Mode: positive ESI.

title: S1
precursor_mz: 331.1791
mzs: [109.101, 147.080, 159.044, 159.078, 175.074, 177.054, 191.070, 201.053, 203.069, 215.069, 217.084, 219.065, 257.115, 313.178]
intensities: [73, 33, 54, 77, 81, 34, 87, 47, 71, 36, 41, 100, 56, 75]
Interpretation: Reads as calcium adduct ion (CaC18H29NO2+). Confidence 0.56. Retention 13.5 min.

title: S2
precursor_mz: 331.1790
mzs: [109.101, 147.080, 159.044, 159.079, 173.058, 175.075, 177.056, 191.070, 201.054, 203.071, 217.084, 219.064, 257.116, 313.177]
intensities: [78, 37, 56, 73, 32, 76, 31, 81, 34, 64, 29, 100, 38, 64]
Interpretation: Reads as calcium adduct ion (CaC18H29NO2+). Confidence 0.56. Retention 13.5 min.

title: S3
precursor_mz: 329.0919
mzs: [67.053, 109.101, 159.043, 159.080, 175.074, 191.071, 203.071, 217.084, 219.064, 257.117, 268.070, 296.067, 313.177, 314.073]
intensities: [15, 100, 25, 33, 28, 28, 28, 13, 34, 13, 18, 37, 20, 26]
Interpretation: Reads as calcium adduct ion (CaC13H21O7+). Confidence 0.55. Retention 13.5 min.

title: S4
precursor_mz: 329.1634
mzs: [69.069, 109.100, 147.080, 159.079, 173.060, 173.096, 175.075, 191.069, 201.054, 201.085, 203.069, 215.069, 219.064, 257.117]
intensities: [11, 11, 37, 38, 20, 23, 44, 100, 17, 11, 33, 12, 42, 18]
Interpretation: Reads as calcium adduct ion (CaC15H29O5+). Confidence 0.53. Retention 13.9 min.

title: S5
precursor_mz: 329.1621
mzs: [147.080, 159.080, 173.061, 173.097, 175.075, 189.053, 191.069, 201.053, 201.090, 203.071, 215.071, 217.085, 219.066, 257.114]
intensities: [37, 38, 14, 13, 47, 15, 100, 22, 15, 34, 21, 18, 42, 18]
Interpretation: Reads as calcium adduct ion (CaC15H29O5+). Confidence 0.53. Retention 13.9 min.

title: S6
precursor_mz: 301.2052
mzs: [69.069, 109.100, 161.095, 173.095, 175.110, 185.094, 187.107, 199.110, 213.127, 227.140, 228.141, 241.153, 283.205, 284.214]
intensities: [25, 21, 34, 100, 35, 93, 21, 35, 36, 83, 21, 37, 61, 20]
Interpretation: Reads as calcium adduct ion (CaC18H31N+). Confidence 0.57. Retention 14.6 min.

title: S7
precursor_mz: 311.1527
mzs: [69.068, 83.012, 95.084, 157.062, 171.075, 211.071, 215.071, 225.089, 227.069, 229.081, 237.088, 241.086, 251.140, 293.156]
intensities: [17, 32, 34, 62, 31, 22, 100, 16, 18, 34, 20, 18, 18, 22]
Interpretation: Reads as calcium adduct ion (CaC15H27O4+). Confidence 0.54. Retention 16.5 min.

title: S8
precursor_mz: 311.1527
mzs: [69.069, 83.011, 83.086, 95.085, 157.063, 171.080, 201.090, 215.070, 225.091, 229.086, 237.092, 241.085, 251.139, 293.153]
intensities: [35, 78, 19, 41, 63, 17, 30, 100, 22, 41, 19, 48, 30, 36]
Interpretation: Reads as calcium adduct ion (CaC15H27O4+). Confidence 0.54. Retention 16.6 min.

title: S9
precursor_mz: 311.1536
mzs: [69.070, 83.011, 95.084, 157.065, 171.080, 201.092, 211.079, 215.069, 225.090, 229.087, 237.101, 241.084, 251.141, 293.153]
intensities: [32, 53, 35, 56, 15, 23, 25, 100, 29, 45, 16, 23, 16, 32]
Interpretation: Reads as calcium adduct ion (CaC15H27O4+). Confidence 0.54. Retention 16.6 min.

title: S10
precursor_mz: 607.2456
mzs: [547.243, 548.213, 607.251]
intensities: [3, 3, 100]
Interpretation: Best ion formula, uncertain: C32H40NaO10+. A better scan would help confirm this. Retention 19.2 min.

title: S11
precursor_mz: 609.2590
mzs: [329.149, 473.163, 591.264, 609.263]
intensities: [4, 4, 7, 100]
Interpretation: Best ion formula, uncertain: C32H42NaO10+. A better scan would help confirm this. Retention 20.1 min.

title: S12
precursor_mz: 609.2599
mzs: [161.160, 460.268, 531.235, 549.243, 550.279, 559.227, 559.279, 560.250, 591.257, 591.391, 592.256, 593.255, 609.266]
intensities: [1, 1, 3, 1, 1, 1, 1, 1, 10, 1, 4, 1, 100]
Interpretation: Best ion formula, uncertain: C32H42NaO10+. A better scan would help confirm this. Confidence 0.72. Retention 20.6 min.
Annotated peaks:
  609.266 C32H42NaO10+ precursor
  591.257 C32H40NaO9+
  549.243 C30H38NaO8+

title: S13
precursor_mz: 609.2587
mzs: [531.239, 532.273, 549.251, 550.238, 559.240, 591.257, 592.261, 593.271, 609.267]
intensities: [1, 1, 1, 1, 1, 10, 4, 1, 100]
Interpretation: Best ion formula, uncertain: C32H42NaO10+. A better scan would help confirm this. Confidence 0.66. Retention 20.6 min.
Annotated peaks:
  609.267 C32H42NaO10+ precursor
  591.257 C32H40NaO9+

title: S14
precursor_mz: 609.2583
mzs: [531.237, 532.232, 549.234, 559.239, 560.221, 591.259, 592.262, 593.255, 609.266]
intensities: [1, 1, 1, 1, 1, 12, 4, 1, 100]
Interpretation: Best ion formula, uncertain: C32H42NaO10+. A better scan would help confirm this. Confidence 0.63. Retention 20.7 min.
Annotated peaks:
  609.266 C32H42NaO10+ precursor
  591.259 C32H40NaO9+

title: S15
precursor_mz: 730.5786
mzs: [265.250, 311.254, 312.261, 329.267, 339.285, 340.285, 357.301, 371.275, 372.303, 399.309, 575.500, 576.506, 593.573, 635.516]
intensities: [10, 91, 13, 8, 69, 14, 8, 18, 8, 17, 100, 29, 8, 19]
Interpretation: Best ion formula, uncertain: C41H80NO9+. Confidence 0.59. Retention 21.8 min.
Annotated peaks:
  635.516 C35H71O9+
  357.301 C21H41O4+
  340.285 C20H38NO3+
  339.285 C21H39O3+
  329.267 C19H37O4+
  311.254 C19H35O3+
  265.250 C18H33O+

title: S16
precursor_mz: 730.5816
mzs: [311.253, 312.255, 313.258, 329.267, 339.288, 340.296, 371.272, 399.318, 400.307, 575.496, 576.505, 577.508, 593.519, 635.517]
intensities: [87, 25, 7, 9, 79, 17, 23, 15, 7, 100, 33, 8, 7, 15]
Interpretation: Best ion formula, uncertain: C41H80NO9+. Retention 21.9 min.

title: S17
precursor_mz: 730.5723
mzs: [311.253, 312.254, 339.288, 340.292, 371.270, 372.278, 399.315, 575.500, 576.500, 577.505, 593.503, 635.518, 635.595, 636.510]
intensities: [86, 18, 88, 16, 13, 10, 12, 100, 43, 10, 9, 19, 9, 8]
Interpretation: Best ion formula, uncertain: C41H80NO9+. Retention 21.9 min.

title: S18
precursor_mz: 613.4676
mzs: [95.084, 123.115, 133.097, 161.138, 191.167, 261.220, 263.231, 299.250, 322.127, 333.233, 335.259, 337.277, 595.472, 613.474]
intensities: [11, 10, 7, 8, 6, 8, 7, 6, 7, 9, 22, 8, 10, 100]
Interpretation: Best ion formula, uncertain: C35H65O8+. A better scan would help confirm this. Confidence 0.71. Retention 23.4 min.
Candidates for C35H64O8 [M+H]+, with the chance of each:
  Annomuricin B, CCCCCCCCCCCCC(O)C1CCC(C(O)CCCC(O)C(O)CCCCCC(O)CC2=CC(C)OC2=O)O1 (0.24)
  CCCCCCCCCCCCC(O)C1CCC(C(O)CCCCC(O)CCCCCC(O)CC2=CC(C)(O)OC2=O)O1 (0.12)
  CCCCCCCCC(O)C(O)CCC(O)C1CCC(C(O)CCCCCCCCCCC(O)CC2=CC(C)OC2=O)O1 (0.03)
  none of these (0.61)
Annotated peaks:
  337.277 C21H37O3+
  335.259 C21H35O3+
  261.220 C18H29O+
  123.115 C9H15+
  95.084 C7H11+

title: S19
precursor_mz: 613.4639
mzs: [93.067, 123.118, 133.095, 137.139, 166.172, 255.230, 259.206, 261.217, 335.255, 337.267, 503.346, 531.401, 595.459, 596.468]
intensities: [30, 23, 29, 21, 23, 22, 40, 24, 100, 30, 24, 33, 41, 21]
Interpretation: Best ion formula, uncertain: C35H65O8+. A better scan would help confirm this. Confidence 0.73. Retention 23.5 min.
Candidates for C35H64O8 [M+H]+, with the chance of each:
  Annomuricin B, CCCCCCCCCCCCC(O)C1CCC(C(O)CCCC(O)C(O)CCCCCC(O)CC2=CC(C)OC2=O)O1 (0.28)
  none of these (0.72)
Annotated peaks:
  595.459 C35H63O7+
  531.401 C33H55O5+
  335.255 C21H35O3+
  259.206 C18H27O+
  255.230 C16H31O2+
  123.118 C9H15+

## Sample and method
Species: Eremophila glabra
Instrument: micrOTOF-Q II
Material: leaf extract
Phylogenetic clade: h14
Setting: eremean
Study: Plant tribe Myoporeae: 291 species and subspecies
Repository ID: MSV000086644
